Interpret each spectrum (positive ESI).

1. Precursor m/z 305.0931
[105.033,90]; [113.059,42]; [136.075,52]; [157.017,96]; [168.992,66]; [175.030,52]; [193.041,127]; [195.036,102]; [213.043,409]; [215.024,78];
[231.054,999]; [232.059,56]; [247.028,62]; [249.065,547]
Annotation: Ranked ion formulas (unconfirmed): C15H14FN2O4+ (100% of fragment height). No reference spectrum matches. RT 179 s.

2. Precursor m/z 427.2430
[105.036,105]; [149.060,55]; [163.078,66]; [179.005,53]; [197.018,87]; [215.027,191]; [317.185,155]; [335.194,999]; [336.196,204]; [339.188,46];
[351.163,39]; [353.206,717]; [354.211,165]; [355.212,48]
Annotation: Ranked ion formulas (unconfirmed): C25H35N2O2S+ (100% of fragment height). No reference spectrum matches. RT 394 s.

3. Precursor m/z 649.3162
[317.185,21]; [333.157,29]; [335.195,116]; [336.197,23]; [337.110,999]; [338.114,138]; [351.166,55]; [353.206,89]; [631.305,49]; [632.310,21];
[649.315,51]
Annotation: Ranked ion formulas (unconfirmed): C29H49N2O14+ (100% of fragment height); C36H45N2O9+ (100% of fragment height). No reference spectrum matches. RT 394 s.

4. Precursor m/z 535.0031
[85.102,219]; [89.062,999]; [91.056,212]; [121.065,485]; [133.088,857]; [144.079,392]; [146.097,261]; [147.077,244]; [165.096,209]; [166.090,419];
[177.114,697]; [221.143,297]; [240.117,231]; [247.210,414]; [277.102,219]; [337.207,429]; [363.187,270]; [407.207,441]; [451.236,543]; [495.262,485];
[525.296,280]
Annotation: Low-mass fragments fit 89.062 C4H9O2+, 85.102 C6H13+. Formula: undetermined. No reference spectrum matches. RT 415 s.

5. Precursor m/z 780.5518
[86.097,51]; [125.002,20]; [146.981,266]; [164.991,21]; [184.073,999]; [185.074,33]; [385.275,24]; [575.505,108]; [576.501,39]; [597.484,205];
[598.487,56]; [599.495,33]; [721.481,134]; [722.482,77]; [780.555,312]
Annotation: Ion formula probably C42H80NNaO8P+. Likely class: Glycerophospholipids. Confidence 0.62. RT 513 s.
Peak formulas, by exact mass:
86.097 C5H12N+
146.981 C2H5NaO4P+
721.481 C39H71NaO8P+
722.482 C38H70NNaO8P+
780.555 precursor

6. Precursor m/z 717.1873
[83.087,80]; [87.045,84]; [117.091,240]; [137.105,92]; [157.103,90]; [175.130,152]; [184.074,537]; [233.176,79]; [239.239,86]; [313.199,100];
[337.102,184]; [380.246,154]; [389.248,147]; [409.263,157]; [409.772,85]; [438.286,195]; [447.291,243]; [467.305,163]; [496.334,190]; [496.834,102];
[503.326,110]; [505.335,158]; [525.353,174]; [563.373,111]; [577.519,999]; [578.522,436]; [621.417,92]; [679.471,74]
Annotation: Low-mass fragments fit 87.045 C4H7O2+, 83.087 C6H11+. Formula: undetermined. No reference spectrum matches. RT 545 s.

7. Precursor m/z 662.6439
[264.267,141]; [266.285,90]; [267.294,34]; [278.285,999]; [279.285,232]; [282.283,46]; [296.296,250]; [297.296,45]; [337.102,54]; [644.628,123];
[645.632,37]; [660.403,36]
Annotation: Tentatively the lipid Cer 43:2;O2 (C43H83NO3, [M+H]+). Confidence 0.51. RT 591 s.
Peak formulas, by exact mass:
264.267 C18H34N+
266.285 C18H36N+
278.285 C19H36N+
282.283 C18H36NO+
296.296 C19H38NO+
644.628 C43H82NO2+

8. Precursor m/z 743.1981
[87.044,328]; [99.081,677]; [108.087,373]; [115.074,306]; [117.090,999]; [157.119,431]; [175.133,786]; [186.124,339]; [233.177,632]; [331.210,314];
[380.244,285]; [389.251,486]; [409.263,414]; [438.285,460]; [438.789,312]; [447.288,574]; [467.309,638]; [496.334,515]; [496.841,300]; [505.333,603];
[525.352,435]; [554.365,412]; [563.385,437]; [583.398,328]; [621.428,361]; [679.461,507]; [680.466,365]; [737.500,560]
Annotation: Low-mass fragments fit 87.044 C4H7O2+. Formula: undetermined. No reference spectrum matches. RT 638 s.

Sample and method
Sample origin: Homo sapiens
Mass spectrometer: maXis
Preparation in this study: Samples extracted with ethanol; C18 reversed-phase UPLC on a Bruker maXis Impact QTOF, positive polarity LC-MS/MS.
Sample metadata: material: feces; method: C18 RP-UPLC maXis Impact positive mode; clinical group: healthy late preterm infant
MassIVE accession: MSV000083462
